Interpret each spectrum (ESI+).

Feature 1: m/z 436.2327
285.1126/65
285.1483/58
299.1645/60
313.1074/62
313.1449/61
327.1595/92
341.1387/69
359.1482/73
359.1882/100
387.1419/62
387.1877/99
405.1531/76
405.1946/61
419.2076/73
Best ion formula, uncertain: C23H34NO7+. tR 497 s.
Assigned peaks: m/z 285.1483 C18H21O3+ (loss of C5H13NO4); m/z 299.1645 C19H23O3+ (loss of C4H11NO4); m/z 327.1595 C20H23O4+ (loss of C3H11NO3); m/z 341.1387 C20H21O5+ (loss of C3H13NO2); m/z 359.1482 C20H23O6+ (loss of C3H11NO); m/z 419.2076 C23H31O7+ (loss of NH3)

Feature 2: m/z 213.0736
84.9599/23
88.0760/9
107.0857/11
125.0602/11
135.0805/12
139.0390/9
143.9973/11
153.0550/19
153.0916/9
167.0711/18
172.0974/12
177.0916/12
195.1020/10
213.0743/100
Small ions: 139.0390 C7H7O3+. Formula: undetermined. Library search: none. tR 210 s.

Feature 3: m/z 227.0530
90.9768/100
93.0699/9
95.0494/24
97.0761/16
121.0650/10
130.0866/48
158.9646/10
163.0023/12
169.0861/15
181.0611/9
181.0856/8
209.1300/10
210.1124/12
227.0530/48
Ion formula C8H12NaO6+; adduct and structure open. Another ion of the same compound would help confirm this. tR 119 s.

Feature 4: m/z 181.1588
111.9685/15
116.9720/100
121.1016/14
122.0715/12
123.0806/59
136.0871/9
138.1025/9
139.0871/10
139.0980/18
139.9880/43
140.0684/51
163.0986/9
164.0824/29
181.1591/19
Best ion formula, uncertain: C12H21O+. Some main peaks are unassigned, so the spectrum may be mixed. tR 643 s.

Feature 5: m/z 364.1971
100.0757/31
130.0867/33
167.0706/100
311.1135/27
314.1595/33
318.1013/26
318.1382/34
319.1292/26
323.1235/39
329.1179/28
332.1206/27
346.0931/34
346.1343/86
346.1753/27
Small ions: 130.0867 C6H12NO2+, 100.0757 C5H10NO+. Formula: undetermined. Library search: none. tR 171 s.

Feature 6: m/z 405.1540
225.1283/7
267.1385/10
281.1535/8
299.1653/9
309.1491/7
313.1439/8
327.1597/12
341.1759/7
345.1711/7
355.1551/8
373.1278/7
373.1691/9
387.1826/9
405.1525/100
Best ion formula, uncertain: C21H25O8+. Possibly formed in the source. tR 456 s.
Assigned peaks: m/z 225.1283 C16H17O+ (loss of C5H8O7); m/z 267.1385 C18H19O2+ (loss of C3H6O6); m/z 281.1535 C19H21O2+ (loss of C2H4O6); m/z 299.1653 C19H23O3+ (loss of C2H2O5); m/z 309.1491 C20H21O3+ (loss of CH4O5); m/z 313.1439 C19H21O4+ (loss of C2H4O4); m/z 327.1597 C20H23O4+ (loss of CH2O4); m/z 373.1278 C20H21O7+ (loss of CH4O); m/z 405.1525 C21H25O8+ precursor

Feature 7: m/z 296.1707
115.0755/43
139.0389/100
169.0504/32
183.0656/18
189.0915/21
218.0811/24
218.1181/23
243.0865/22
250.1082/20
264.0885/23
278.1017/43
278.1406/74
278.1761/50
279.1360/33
Small ions: 115.0755 C6H11O2+. Formula: undetermined. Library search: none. tR 142 s.

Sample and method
Source given for the study: environmental samples
Acquired on: Q Exactive
Study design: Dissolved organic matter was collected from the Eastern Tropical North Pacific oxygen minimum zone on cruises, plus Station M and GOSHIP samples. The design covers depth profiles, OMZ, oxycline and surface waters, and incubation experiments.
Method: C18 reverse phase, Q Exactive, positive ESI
Setting: Station M
Extract: solid phase extraction (PPL), methanol
Material: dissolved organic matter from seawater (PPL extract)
Project: Lab ETNP 2017 and 2018
